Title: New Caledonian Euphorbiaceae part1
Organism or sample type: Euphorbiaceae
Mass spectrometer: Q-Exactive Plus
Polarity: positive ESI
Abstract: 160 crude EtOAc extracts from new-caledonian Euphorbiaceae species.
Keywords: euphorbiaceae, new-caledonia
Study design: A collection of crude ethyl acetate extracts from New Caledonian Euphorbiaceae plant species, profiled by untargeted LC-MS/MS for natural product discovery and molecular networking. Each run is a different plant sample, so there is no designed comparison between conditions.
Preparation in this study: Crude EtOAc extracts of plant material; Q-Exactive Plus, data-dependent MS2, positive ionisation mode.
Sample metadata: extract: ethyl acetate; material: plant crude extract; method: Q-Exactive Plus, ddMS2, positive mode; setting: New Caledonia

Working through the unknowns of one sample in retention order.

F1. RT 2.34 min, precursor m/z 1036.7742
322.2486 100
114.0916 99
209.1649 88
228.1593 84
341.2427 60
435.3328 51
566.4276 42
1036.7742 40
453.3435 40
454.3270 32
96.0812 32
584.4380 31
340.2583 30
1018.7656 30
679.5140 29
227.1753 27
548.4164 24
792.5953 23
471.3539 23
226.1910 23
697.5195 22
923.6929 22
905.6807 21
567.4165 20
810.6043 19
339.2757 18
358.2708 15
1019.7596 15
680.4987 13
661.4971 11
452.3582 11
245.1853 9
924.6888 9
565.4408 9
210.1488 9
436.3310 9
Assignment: Small ions: 114.0916 C6H12NO+, 96.0812 C6H10N+.

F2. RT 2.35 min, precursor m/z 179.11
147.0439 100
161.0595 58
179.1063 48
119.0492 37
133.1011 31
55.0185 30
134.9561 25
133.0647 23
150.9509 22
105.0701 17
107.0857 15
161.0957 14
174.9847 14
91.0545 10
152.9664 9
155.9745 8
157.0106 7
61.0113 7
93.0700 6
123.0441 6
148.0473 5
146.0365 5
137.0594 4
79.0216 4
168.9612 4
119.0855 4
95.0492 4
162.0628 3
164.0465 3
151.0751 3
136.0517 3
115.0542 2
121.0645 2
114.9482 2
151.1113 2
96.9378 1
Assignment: Unknown.

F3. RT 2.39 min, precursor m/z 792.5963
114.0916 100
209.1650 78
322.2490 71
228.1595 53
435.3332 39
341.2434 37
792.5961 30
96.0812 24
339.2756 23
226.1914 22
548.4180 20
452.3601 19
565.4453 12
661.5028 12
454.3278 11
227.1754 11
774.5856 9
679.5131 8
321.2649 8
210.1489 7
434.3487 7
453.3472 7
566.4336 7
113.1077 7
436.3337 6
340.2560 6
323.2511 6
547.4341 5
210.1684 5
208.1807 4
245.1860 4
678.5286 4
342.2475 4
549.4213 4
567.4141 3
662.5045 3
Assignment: Small ions: 114.0916 C6H12NO+, 113.1077 C6H13N2+, 96.0812 C6H10N+.

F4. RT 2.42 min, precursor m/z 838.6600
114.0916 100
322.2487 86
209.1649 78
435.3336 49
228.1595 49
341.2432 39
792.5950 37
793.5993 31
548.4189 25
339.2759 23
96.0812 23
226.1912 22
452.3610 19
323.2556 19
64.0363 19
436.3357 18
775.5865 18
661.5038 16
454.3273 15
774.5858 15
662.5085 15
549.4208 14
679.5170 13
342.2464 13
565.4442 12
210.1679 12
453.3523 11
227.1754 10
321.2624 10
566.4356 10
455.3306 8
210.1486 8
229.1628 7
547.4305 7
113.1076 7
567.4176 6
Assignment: Small ions: 114.0916 C6H12NO+, 113.1076 C6H13N2+, 96.0812 C6H10N+.

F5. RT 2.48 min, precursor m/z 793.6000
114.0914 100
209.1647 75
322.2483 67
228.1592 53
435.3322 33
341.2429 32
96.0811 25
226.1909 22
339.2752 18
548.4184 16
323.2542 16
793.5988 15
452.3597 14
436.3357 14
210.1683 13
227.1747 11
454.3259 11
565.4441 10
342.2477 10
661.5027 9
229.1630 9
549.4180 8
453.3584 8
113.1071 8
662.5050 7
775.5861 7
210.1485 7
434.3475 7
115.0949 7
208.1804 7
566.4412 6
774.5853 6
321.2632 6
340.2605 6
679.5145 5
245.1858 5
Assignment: Small ions: 114.0914 C6H12NO+, 113.1071 C6H13N2+, 96.0811 C6H10N+.

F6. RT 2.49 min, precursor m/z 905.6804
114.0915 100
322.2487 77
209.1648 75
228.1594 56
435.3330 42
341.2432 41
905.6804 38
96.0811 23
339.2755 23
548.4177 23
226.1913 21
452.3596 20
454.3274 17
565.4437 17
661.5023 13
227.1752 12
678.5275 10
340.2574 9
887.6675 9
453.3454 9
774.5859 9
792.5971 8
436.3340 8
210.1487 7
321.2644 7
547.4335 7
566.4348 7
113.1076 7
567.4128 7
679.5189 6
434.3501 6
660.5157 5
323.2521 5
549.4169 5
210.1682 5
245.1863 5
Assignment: Small ions: 114.0915 C6H12NO+, 113.1076 C6H13N2+, 96.0811 C6H10N+.

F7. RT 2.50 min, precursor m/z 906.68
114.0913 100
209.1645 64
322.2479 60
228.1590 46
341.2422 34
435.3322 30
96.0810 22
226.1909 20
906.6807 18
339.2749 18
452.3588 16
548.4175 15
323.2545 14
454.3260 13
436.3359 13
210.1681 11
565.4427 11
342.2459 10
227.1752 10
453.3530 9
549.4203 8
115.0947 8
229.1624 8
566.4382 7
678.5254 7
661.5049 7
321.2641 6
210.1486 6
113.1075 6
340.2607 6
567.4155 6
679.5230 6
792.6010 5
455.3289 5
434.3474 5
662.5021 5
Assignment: Small ions: 114.0913 C6H12NO+, 113.1075 C6H13N2+, 96.0810 C6H10N+.

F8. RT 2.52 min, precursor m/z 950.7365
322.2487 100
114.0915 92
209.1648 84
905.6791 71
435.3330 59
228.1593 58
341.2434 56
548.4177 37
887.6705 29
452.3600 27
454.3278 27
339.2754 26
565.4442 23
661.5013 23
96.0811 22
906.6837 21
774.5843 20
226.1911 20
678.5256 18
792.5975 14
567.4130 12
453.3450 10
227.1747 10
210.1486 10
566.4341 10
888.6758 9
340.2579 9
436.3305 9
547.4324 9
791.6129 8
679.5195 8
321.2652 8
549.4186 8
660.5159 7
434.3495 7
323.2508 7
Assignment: Small ions: 114.0915 C6H12NO+, 96.0811 C6H10N+.

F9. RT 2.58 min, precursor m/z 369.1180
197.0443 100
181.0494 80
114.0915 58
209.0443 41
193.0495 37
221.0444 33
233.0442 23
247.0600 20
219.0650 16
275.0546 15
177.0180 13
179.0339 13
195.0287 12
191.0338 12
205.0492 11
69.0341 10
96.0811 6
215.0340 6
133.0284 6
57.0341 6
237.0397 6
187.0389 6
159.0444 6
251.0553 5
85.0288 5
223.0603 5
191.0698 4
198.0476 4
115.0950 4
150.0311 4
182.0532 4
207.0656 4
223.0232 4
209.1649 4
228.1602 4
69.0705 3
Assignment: Small ions: 114.0915 C6H12NO+, 96.0811 C6H10N+, 85.0288 C4H5O2+, 69.0341 C4H5O+, 57.0341 C3H5O+.

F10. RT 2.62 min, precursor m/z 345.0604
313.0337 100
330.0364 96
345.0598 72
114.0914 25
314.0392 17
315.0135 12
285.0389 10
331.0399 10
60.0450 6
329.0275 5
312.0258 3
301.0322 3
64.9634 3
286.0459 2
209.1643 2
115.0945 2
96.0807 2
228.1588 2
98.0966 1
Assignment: Small ions: 114.0914 C6H12NO+, 60.0450 C2H6NO+.

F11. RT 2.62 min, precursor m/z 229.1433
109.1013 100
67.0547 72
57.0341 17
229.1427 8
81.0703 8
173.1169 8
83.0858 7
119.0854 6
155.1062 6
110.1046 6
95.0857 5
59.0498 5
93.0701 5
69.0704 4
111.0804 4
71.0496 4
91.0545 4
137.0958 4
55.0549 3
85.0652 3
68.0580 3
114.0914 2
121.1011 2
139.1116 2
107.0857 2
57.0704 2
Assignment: Small ions: 109.1013 C8H13+, 95.0857 C7H11+, 83.0858 C6H11+, 81.0703 C6H9+, 67.0547 C5H7+, 57.0341 C3H5O+.

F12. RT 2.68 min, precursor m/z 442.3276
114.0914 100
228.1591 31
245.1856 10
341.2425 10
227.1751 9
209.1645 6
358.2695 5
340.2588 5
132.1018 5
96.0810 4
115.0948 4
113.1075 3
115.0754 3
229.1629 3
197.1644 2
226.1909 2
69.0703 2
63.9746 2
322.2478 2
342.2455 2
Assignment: Small ions: 114.0914 C6H12NO+.

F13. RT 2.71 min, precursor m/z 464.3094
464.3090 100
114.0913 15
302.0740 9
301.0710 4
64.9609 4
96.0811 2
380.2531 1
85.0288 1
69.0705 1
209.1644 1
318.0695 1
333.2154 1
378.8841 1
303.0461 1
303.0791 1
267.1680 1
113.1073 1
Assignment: Small ions: 114.0913 C6H12NO+, 96.0811 C6H10N+, 85.0288 C4H5O2+, 69.0705 C5H9+.

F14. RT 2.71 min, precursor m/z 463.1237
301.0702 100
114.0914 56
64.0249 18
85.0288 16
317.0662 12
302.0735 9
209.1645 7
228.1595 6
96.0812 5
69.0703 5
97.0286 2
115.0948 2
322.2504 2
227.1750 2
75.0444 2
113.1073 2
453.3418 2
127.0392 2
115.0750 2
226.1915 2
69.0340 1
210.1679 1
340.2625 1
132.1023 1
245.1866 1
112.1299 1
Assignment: Small ions: 114.0914 C6H12NO+, 96.0812 C6H10N+, 85.0288 C4H5O2+.

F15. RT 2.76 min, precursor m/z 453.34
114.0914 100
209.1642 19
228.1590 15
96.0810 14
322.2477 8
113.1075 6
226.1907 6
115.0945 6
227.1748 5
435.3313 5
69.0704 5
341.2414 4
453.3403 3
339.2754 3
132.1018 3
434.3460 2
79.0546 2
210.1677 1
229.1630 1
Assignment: Small ions: 114.0914 C6H12NO+, 113.1075 C6H13N2+, 96.0810 C6H10N+.
